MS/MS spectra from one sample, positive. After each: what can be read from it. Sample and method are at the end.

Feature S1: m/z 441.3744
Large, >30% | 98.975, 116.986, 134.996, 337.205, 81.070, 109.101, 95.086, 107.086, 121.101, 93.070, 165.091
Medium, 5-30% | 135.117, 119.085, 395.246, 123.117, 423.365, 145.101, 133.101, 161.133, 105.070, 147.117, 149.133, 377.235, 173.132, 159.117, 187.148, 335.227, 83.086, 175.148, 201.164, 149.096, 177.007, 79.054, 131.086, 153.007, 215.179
Tentative composition C30H49O2+. Likely class: Prenol lipids. Confidence 0.84. Retention 10.3 min.
Structure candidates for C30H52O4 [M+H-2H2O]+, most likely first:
- Protopanaxatriol, CC(C)=CCCC(C)(O)C1CCC2(C)C1C(O)CC1C3(C)CCC(O)C(C)(C)C3C(O)CC12C (26%)
- something else (74%)
Annotated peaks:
- m/z 215.179 C16H23+
- m/z 201.164 C15H21+
- m/z 187.148 C14H19+
- m/z 175.148 C13H19+
- m/z 173.132 C13H17+
- m/z 165.091 C10H13O2+
- m/z 161.133 C12H17+
- m/z 159.117 C12H15+
- m/z 149.133 C11H17+
- m/z 149.096 C10H13O+
- m/z 147.117 C11H15+
- m/z 145.101 C11H13+
- m/z 133.101 C10H13+
- m/z 131.086 C10H11+
- m/z 123.117 C9H15+
- m/z 119.085 C9H11+
- m/z 109.101 C8H13+
- m/z 107.086 C8H11+
- m/z 105.070 C8H9+
- m/z 95.086 C7H11+
- m/z 93.070 C7H9+
- m/z 83.086 C6H11+
- m/z 81.070 C6H9+
- m/z 79.054 C6H7+

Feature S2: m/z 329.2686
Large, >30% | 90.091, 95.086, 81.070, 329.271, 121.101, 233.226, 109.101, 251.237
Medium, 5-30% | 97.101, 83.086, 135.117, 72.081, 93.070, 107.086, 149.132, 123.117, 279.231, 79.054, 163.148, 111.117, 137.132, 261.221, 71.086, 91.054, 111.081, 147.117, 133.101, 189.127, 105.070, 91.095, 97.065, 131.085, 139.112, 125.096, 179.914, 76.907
Tentative composition C19H37O4+. Another ion of the same compound would help confirm this. Confidence 0.66. Retention 10.3 min.
Annotated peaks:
- m/z 329.271 precursor
- m/z 279.231 C18H31O2+ (loss of CH6O2)
- m/z 261.221 C18H29O+ (loss of CH8O3)
- m/z 251.237 C17H31O+ (loss of C2H6O3)
- m/z 233.226 C17H29+ (loss of C2H8O4)
- m/z 163.148 C12H19+
- m/z 149.132 C11H17+
- m/z 147.117 C11H15+
- m/z 139.112 C9H15O+
- m/z 137.132 C10H17+
- m/z 133.101 C10H13+
- m/z 131.085 C10H11+
- m/z 125.096 C8H13O+
- m/z 123.117 C9H15+
- m/z 111.117 C8H15+
- m/z 111.081 C7H11O+
- m/z 109.101 C8H13+
- m/z 107.086 C8H11+
- m/z 105.070 C8H9+
- m/z 97.101 C7H13+
- m/z 97.065 C6H9O+
- m/z 95.086 C7H11+
- m/z 93.070 C7H9+
- m/z 91.054 C7H7+
- m/z 83.086 C6H11+
- m/z 81.070 C6H9+
- m/z 79.054 C6H7+
- m/z 71.086 C5H11+

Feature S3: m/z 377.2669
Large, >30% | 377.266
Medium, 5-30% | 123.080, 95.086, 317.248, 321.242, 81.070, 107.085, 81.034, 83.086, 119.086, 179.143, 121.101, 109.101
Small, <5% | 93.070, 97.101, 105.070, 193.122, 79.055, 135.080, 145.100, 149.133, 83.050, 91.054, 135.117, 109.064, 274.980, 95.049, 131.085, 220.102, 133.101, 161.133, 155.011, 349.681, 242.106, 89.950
Fragments with one fitting formula: 149.133 C11H17+, 135.080 C9H11O+, 133.101 C10H13+, 123.080 C8H11O+, 119.086 C9H11+, 109.101 C8H13+, 107.085 C8H11+, 105.070 C8H9+, 97.101 C7H13+, 95.086 C7H11+, 95.049 C6H7O+, 93.070 C7H9+, 91.054 C7H7+, 83.086 C6H11+, 83.050 C5H7O+, 81.070 C6H9+, 81.034 C5H5O+, 79.055 C6H7+. Formula candidates: C21H38NaO4+ (score 0.12, explains 93%). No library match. Retention 10.3 min.

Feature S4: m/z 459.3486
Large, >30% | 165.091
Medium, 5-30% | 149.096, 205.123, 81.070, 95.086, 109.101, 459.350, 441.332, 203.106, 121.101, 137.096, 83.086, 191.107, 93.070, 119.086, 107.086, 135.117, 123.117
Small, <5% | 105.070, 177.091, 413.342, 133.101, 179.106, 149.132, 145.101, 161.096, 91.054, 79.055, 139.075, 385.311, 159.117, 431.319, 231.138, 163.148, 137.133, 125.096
Likely formula C29H46O4 ([M+H]+, ion C29H47O4+). Likely class: Prenol lipids. Confidence 0.72. Retention 10.0 min.
Structure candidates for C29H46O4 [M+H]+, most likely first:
- CC(=CCCC(C)CCCC(C)CCCC1(C)CCc2c(C)c(O)c(C)c(C)c2O1)C(=O)O (in silico) (14%)
- Cc1c(C)c2c(c(C=O)c1O)CCC(C)(C(=O)CCC(C)CCCC(C)CCCC(C)C)O2 (10%)
- something else (76%)
Annotated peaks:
- m/z 459.350 precursor
- m/z 413.342 C28H45O2+ (loss of CH2O2)
- m/z 205.123 C13H17O2+
- m/z 203.106 C13H15O2+
- m/z 191.107 C12H15O2+
- m/z 177.091 C11H13O2+
- m/z 165.091 C10H13O2+
- m/z 149.096 C10H13O+
- m/z 137.096 C9H13O+
- m/z 123.117 C9H15+
- m/z 119.086 C9H11+
- m/z 109.101 C8H13+
- m/z 107.086 C8H11+
- m/z 105.070 C8H9+
- m/z 95.086 C7H11+
- m/z 93.070 C7H9+
- m/z 83.086 C6H11+
- m/z 81.070 C6H9+

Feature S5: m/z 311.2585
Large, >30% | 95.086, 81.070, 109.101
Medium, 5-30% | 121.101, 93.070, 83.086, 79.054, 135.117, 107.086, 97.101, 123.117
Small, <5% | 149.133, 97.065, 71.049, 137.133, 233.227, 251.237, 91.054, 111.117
A weak lead: MG 16:1, C19H36O4, [M+H-H2O]+. Confidence 0.74. Retention 10.0 min.
Annotated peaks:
- m/z 149.133 C11H17+
- m/z 123.117 C9H15+
- m/z 109.101 C8H13+
- m/z 107.086 C8H11+
- m/z 97.101 C7H13+
- m/z 97.065 C6H9O+
- m/z 95.086 C7H11+
- m/z 93.070 C7H9+
- m/z 83.086 C6H11+
- m/z 81.070 C6H9+
- m/z 79.054 C6H7+

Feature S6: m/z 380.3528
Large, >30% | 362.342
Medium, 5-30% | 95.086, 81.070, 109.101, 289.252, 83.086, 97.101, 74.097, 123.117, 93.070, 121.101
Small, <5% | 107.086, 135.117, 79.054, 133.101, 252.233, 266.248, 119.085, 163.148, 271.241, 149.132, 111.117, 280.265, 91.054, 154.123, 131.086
A weak lead: FA 20:2;O amide of isobutylamine, C24H45NO2, [M+H]+. Confidence 0.60. Retention 10.0 min.
Annotated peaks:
- m/z 362.342 C24H44NO+ (loss of H2O)
- m/z 123.117 C9H15+
- m/z 109.101 C8H13+
- m/z 107.086 C8H11+
- m/z 97.101 C7H13+
- m/z 95.086 C7H11+
- m/z 93.070 C7H9+
- m/z 83.086 C6H11+
- m/z 81.070 C6H9+
- m/z 79.054 C6H7+
- m/z 74.097 C4H12N+

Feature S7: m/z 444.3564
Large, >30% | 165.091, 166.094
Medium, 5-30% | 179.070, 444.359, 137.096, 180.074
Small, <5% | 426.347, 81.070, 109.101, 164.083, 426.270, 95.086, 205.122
The ion is C29H47O3+. Likely class: Prenol lipids. What was isolated is the M+1 isotope of that ion. Confidence 0.94. Retention 9.8 min.

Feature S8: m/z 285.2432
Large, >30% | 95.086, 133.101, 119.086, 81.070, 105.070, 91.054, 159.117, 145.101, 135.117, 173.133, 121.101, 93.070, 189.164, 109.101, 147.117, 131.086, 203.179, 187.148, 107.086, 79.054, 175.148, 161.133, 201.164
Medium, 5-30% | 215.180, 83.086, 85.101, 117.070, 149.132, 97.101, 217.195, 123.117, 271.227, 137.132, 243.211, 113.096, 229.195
Tentative composition C17H33O3+. This scan alone may not settle the call. Confidence 0.51. Retention 9.9 min.
Annotated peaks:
- m/z 271.227 C16H31O3+ (loss of CH2)
- m/z 217.195 C16H25+ (loss of CH8O3)
- m/z 215.180 C16H23+ (loss of CH10O3)
- m/z 203.179 C15H23+ (loss of C2H10O3)
- m/z 201.164 C15H21+ (loss of C2H12O3)
- m/z 189.164 C14H21+ (loss of C3H12O3)
- m/z 187.148 C14H19+ (loss of C3H14O3)
- m/z 149.132 C11H17+
- m/z 147.117 C11H15+
- m/z 145.101 C11H13+
- m/z 137.132 C10H17+
- m/z 133.101 C10H13+
- m/z 131.086 C10H11+
- m/z 123.117 C9H15+
- m/z 119.086 C9H11+
- m/z 117.070 C9H9+
- m/z 113.096 C7H13O+
- m/z 109.101 C8H13+
- m/z 107.086 C8H11+
- m/z 105.070 C8H9+
- m/z 97.101 C7H13+
- m/z 95.086 C7H11+
- m/z 93.070 C7H9+
- m/z 91.054 C7H7+
- m/z 85.101 C6H13+
- m/z 83.086 C6H11+
- m/z 81.070 C6H9+
- m/z 79.054 C6H7+

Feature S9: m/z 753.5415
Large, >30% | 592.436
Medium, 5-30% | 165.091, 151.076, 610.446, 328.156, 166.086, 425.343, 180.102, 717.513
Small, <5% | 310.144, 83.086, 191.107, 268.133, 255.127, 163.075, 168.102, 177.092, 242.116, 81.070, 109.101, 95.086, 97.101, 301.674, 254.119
Fragments with one fitting formula: 165.091 C10H13O2+, 151.076 C9H11O2+. No confident formula. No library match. Retention 9.9 min.

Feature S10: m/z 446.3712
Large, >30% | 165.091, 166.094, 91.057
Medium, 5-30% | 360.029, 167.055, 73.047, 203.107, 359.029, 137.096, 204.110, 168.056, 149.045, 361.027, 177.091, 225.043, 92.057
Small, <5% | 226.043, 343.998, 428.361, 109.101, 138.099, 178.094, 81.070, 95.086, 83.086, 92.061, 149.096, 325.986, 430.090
Fragments with one fitting formula: 168.056 C10H6N3+, 165.091 C10H13O2+, 149.045 C5H9O5+, 137.096 C9H13O+. No confident formula. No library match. Retention 10.2 min.

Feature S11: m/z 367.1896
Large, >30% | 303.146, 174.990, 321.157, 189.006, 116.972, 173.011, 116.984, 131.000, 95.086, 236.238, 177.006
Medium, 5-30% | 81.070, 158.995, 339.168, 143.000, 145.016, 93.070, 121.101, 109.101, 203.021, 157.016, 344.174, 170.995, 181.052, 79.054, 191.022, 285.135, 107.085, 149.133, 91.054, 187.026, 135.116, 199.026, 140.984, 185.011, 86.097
Fragments with one fitting formula: 149.133 C11H17+, 109.101 C8H13+, 107.085 C8H11+, 95.086 C7H11+, 93.070 C7H9+, 91.054 C7H7+, 86.097 C5H12N+, 81.070 C6H9+, 79.054 C6H7+. No confident formula. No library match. Retention 9.8 min.

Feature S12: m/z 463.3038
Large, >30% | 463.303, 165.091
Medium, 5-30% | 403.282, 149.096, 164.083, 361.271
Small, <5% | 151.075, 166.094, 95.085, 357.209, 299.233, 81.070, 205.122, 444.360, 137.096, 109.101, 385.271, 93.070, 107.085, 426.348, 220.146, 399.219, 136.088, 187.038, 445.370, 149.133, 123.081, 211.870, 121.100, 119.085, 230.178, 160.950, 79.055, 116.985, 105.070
Neutral losses: C2H4O2 to 403.282. Fragments with one fitting formula: 165.091 C10H13O2+, 151.075 C9H11O2+, 149.096 C10H13O+, 137.096 C9H13O+, 109.101 C8H13+, 95.085 C7H11+, 93.070 C7H9+, 81.070 C6H9+. Formula candidates: C25H44NaO6+ (score 0.10, explains 80%). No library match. Retention 10.1 min.

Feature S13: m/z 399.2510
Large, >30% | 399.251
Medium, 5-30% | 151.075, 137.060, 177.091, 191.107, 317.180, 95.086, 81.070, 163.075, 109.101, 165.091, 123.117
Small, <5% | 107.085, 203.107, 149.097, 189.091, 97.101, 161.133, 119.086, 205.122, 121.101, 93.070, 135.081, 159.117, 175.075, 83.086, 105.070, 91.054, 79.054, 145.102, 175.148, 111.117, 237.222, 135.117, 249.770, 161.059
Formula candidates: C18H40O7P+ (score 0.68, explains 94%); C23H36NaO4+ (score 0.09, explains 94%). If right, neutral C18H39O7P, [M+H]+. Assuming C18H40O7P+: main product ions: 237.222 C16H29O+, 205.122 C13H17O2+, 203.107 C13H15O2+, 191.107 C12H15O2+, 189.091 C12H13O2+, 177.091 C11H13O2+, 175.148 C13H19+, 175.075 C11H11O2+, 165.091 C10H13O2+, 163.075 C10H11O2+, 161.133 C12H17+, 161.059 C10H9O2+, 159.117 C12H15+, 151.075 C9H11O2+, 149.097 C10H13O+, 145.102 C11H13+, 137.060 C8H9O2+, 135.081 C9H11O+, 123.117 C9H15+, 119.086 C9H11+, 111.117 C8H15+, 109.101 C8H13+, 107.085 C8H11+, 105.070 C8H9+, 97.101 C7H13+, 95.086 C7H11+, 93.070 C7H9+, 91.054 C7H7+, 83.086 C6H11+, 81.070 C6H9+, 79.054 C6H7+. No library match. Retention 9.8 min.

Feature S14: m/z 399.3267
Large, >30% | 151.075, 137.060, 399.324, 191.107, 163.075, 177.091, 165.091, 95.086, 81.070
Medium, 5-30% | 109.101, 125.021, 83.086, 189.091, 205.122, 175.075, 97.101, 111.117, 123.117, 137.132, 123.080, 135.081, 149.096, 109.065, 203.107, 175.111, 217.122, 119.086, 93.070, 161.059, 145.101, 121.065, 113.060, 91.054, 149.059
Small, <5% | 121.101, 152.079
Likely formula C27H42O2 ([M+H]+, ion C27H43O2+). Likely class: Prenol lipids. Confidence 0.73. Retention 9.9 min.
Structure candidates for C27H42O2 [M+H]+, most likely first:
- CC(C)=CCCC(C)=CCCC(C)CCCC1(C)CCc2cc(O)cc(C)c2O1 (30%)
- something else (70%)
Annotated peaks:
- m/z 399.324 precursor
- m/z 217.122 C14H17O2+
- m/z 205.122 C13H17O2+
- m/z 203.107 C13H15O2+
- m/z 191.107 C12H15O2+
- m/z 189.091 C12H13O2+
- m/z 177.091 C11H13O2+
- m/z 175.111 C12H15O+
- m/z 175.075 C11H11O2+
- m/z 165.091 C10H13O2+
- m/z 163.075 C10H11O2+
- m/z 161.059 C10H9O2+
- m/z 151.075 C9H11O2+
- m/z 149.096 C10H13O+
- m/z 149.059 C9H9O2+
- m/z 145.101 C11H13+
- m/z 137.132 C10H17+
- m/z 137.060 C8H9O2+
- m/z 135.081 C9H11O+
- m/z 123.117 C9H15+
- m/z 123.080 C8H11O+
- m/z 121.065 C8H9O+
- m/z 119.086 C9H11+
- m/z 113.060 C6H9O2+
- m/z 111.117 C8H15+
- m/z 109.101 C8H13+
- m/z 109.065 C7H9O+
- m/z 97.101 C7H13+
- m/z 95.086 C7H11+
- m/z 93.070 C7H9+
- m/z 91.054 C7H7+
- m/z 83.086 C6H11+
- m/z 81.070 C6H9+

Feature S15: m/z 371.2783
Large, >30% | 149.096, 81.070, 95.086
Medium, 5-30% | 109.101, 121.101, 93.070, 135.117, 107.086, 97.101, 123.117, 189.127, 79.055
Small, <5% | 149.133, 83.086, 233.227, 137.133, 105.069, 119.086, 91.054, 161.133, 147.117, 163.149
Likely formula C21H38O5 ([M+H]+, ion C21H39O5+). Likely class: Fatty Acyls. Confidence 0.74. Retention 10.1 min.
Annotated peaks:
- m/z 189.127 C13H17O+
- m/z 149.133 C11H17+
- m/z 149.096 C10H13O+
- m/z 123.117 C9H15+
- m/z 109.101 C8H13+
- m/z 107.086 C8H11+
- m/z 97.101 C7H13+
- m/z 95.086 C7H11+
- m/z 93.070 C7H9+
- m/z 83.086 C6H11+
- m/z 81.070 C6H9+
- m/z 79.055 C6H7+

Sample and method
Listed for the study as a whole: Homo sapiens, Solanum lycopersicum
MS platform: Q Exactive
Study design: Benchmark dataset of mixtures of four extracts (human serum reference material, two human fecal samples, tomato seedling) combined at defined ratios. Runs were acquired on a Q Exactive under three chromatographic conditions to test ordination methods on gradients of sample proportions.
Extract: 70/30 methanol/water, SPE
Material: mixture of extracts
Method: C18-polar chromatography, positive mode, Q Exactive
Group: mixture percent fecal 1_fecal 2_tomato_serum: 50_50_0_0
Study: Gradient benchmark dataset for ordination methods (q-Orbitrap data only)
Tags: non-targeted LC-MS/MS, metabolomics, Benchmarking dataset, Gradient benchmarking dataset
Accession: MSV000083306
